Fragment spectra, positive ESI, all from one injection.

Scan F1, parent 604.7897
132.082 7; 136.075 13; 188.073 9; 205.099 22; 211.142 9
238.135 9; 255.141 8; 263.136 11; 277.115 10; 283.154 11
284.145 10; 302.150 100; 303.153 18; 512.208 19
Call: By mass alone: 132.082 C9H10N+. Elutes at 3.5 min.

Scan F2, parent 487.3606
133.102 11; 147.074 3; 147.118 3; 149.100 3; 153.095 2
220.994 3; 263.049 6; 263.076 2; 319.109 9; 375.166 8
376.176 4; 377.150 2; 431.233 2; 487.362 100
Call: By mass alone: 147.118 C11H15+, 133.102 C10H13+. Elutes at 7.0 min.

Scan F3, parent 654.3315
147.118 4; 239.041 3; 337.023 21; 393.087 24 [C15H23O8P2+]; 394.088 4
469.115 5 [C21H27O8P2+]; 525.180 35 [C25H35O8P2+]; 526.181 13; 581.241 100 [C29H43O8P2+ (C4H11N lost)]; 582.250 32
583.250 7; 637.306 42 [C33H51O8P2+ (NH3 lost)]; 638.306 20 [C32H50NO8P2+ (CH4 lost)]; 639.318 4
Call: Ion formula probably C33H54NO8P2+. This spectrum alone may not be enough to confirm it. Elutes at 7.5 min.

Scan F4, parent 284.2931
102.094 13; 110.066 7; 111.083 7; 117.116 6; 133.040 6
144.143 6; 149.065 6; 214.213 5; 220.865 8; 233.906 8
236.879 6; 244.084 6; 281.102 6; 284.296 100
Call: Ion formula probably C18H38NO+. This scan alone may not settle the call. Elutes at 7.8 min.

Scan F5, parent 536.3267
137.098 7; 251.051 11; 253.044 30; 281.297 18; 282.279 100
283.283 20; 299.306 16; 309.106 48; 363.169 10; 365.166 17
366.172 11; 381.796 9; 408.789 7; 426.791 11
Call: By mass alone: 137.098 C9H13O+. Elutes at 9.3 min.

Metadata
Instrument: maXis
Run type: blank
Study: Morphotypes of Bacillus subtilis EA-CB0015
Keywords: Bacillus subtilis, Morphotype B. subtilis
